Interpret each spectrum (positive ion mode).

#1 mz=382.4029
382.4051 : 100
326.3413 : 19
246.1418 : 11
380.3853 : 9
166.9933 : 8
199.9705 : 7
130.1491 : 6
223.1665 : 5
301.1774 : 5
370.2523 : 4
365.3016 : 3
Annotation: Ion formula probably C25H52NO+. RT = 9.5 min

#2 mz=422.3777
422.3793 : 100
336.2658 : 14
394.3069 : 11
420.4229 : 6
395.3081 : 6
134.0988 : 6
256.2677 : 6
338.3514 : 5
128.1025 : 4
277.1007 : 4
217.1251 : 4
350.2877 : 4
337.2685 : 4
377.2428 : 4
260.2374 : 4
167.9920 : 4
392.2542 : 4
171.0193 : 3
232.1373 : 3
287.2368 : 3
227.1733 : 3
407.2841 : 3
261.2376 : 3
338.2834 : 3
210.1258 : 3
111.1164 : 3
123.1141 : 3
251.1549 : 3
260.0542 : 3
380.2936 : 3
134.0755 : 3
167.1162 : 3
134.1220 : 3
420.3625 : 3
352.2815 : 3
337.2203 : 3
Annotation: Ion formula C30H48N+; adduct and structure open. A better scan would help confirm this. RT = 9.5 min

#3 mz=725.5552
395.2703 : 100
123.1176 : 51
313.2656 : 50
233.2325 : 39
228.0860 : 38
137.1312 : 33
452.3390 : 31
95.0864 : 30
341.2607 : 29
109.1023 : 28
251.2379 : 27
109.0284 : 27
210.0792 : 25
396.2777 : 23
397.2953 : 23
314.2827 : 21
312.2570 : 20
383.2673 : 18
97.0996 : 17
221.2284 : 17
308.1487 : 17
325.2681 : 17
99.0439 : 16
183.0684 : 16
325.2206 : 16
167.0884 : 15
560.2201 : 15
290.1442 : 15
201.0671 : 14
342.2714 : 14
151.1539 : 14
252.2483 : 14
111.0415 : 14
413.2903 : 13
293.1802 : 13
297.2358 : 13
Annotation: Low-mass fragments fit 123.1176 C9H15+, 109.1023 C8H13+, 95.0864 C7H11+. RT = 9.5 min

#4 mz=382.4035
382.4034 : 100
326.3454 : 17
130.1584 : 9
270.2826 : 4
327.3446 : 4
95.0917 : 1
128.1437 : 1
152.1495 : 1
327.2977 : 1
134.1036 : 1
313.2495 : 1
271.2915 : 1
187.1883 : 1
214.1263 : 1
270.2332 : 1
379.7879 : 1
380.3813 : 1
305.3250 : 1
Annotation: Ion formula probably C25H52NO+. A better scan would help confirm this. RT = 9.5 min

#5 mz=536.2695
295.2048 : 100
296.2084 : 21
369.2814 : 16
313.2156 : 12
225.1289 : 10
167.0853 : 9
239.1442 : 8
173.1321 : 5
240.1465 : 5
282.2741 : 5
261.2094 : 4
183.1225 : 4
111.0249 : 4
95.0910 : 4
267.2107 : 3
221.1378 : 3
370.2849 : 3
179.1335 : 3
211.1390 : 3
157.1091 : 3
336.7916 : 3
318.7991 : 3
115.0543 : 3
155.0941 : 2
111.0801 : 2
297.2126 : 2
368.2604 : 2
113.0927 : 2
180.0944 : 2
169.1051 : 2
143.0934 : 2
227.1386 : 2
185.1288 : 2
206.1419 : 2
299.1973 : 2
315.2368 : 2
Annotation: Ion formula probably C28H42NO7S+. A better scan would help confirm this. RT = 9.5 min.
Assigned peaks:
167.0853 C13H11+
173.1321 C13H17+
225.1289 C16H17O+
239.1442 C17H19O+
295.2048 C21H27O+
313.2156 C21H29O2+

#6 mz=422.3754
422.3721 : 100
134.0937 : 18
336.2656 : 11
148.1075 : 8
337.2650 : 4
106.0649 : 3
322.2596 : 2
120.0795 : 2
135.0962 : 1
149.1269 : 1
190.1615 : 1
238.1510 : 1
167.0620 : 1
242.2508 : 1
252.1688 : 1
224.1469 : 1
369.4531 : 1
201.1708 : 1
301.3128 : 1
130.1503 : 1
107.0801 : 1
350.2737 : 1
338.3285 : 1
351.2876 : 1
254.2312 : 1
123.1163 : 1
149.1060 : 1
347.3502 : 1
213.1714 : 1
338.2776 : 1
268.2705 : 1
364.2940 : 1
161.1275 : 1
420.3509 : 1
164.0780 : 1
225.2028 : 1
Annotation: Low-mass fragments fit 148.1075 C5H14N3O2+, 106.0649 C7H8N+. RT = 9.6 min

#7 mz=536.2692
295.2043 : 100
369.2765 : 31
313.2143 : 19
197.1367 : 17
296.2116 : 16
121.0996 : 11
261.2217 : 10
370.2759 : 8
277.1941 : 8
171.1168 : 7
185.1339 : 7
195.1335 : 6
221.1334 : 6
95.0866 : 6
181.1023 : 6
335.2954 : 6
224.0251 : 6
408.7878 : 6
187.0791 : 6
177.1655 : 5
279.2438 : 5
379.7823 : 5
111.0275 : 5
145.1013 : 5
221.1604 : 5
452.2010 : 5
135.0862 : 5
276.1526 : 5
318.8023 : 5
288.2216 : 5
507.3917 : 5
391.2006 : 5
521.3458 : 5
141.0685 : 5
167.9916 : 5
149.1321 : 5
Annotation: Ion formula probably C28H42NO7S+. A better scan would help confirm this. RT = 9.6 min.
Assigned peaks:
95.0866 C7H11+
111.0275 C6H7S+
145.1013 C11H13+
149.1321 C11H17+
171.1168 C13H15+
181.1023 C14H13+
185.1339 C14H17+
187.0791 C9H15O2S+
197.1367 C12H21S+
221.1334 C17H17+
261.2217 C18H29O+
277.1941 C21H25+
295.2043 C21H27O+
296.2116 C21H28O+•
313.2143 C21H29O2+
335.2954 C22H39O2+
369.2765 C25H37O2+

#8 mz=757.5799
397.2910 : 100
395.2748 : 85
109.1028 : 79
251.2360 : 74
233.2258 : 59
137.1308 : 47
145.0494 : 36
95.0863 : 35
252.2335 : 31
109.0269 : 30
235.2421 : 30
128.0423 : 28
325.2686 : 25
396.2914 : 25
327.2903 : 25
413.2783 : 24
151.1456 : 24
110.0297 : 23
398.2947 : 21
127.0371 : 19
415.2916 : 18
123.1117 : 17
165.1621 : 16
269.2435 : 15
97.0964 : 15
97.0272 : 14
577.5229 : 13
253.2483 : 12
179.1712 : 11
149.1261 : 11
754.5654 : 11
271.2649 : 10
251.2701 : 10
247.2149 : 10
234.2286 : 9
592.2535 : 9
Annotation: Ion formula probably C43H81O10+. RT = 9.6 min

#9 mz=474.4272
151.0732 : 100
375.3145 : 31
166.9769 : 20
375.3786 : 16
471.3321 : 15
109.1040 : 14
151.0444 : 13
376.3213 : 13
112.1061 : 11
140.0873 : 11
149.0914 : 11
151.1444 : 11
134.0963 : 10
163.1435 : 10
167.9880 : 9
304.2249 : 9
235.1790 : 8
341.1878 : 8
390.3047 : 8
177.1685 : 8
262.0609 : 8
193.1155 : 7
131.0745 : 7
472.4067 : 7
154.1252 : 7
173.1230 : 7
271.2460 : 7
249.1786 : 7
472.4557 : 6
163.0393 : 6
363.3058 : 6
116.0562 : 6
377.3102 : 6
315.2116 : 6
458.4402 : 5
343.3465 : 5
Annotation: Low-mass fragments fit 163.1435 C7H19N2O2+, 149.0914 C5H13N2O3+, 134.0963 C9H12N+. RT = 9.7 min

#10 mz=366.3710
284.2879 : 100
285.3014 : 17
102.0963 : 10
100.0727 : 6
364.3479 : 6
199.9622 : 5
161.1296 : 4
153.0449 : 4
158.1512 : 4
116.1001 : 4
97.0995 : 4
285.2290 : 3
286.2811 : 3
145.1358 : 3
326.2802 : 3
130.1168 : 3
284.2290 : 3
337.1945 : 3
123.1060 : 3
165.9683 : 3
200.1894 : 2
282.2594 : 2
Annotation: Ion formula C24H48NO+; adduct and structure open. A better scan would help confirm this. Much of the strong signal is not assigned to this ion. RT = 9.7 min

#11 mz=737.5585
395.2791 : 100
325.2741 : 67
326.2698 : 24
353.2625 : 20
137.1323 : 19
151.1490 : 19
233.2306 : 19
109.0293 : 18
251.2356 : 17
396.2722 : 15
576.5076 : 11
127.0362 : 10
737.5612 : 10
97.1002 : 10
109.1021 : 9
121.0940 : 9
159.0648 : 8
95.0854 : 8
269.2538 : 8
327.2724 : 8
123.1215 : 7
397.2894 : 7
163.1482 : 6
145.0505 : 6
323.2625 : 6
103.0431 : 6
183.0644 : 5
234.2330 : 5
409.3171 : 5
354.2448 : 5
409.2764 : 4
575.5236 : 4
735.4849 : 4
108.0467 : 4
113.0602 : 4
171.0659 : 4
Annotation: Low-mass fragments fit 163.1482 C12H19+, 151.1490 C11H19+, 137.1323 C10H17+, 109.1021 C8H13+, 109.0293 C6H5O2+, 97.1002 C7H13+, 95.0854 C7H11+. RT = 9.7 min

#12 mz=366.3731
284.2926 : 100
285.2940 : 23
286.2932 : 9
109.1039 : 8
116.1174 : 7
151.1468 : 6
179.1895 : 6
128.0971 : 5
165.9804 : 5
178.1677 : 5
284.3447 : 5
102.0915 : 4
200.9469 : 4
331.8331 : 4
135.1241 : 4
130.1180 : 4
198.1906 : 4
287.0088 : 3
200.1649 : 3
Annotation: Ion formula C24H48NO+; adduct and structure open. A better scan would help confirm this. RT = 9.7 min

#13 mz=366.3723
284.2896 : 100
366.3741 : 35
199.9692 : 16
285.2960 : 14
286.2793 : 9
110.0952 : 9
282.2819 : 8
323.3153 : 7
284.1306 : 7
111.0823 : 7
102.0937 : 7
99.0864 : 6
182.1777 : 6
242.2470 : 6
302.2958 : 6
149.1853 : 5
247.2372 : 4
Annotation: Ion formula C24H48NO+; adduct and structure open. A better scan would help confirm this. Much of the strong signal is not assigned to this ion. RT = 9.8 min

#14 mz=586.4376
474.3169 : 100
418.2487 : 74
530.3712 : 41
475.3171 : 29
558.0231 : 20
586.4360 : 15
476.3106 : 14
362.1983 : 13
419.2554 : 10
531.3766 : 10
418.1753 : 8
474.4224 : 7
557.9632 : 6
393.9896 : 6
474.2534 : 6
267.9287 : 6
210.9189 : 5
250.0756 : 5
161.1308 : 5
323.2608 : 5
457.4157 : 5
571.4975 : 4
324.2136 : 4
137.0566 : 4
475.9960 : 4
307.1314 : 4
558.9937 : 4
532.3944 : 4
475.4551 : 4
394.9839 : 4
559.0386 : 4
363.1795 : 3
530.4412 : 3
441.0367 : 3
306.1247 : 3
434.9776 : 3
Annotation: Likely formula C36H60NO3P ([M+H]+, ion C36H61NO3P+). A better scan would help confirm this. RT = 9.8 min.
Assigned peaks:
362.1983 C21H31O3P+•
418.2487 C24H37NO3P+
419.2554 C24H38NO3P+•
474.3169 C28H45NO3P+
586.4360 precursor
Candidates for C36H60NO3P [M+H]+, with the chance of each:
CCCCN(CCCC)P(=O)(Oc1ccc(C(C)(C)C)cc1C(C)(C)C)Oc1ccc(C(C)(C)C)cc1C(C)(C)C (in silico) 0.09
CC(C)(C)c1cc(C(C)(C)C)c(OP(N)(=O)Oc2c(C(C)(C)C)cc(C(C)(C)C)cc2C(C)(C)C)c(C(C)(C)C)c1 (in silico) 0.03
other 0.88

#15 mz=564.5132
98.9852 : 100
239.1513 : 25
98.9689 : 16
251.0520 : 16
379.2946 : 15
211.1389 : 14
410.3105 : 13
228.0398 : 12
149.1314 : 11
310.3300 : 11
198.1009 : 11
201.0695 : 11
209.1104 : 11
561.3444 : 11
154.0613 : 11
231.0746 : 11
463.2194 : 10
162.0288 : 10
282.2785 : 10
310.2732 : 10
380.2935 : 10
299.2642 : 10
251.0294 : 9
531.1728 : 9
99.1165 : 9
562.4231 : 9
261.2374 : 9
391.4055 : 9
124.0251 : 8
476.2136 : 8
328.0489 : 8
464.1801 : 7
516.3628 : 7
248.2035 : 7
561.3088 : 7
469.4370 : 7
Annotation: Low-mass fragments fit 99.1165 C7H15+. Tentative formulas, best first: C32H71NO4P+ (score 0.17, explains 50%). RT = 10.1 min

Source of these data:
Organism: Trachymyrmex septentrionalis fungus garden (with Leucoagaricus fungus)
Mass spectrometer: maXis
Extract: dichloromethane-methanol 2:1
Latitude and longitude as deposited: 34.39 N, 79.00 W
Setting: North Carolina (colony collection site)
Material: fungus garden
Method: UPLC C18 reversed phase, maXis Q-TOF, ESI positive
Health: healthy
Title: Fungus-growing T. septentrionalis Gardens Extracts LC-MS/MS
Keywords: Trachymyrmex septentrionalis
MassIVE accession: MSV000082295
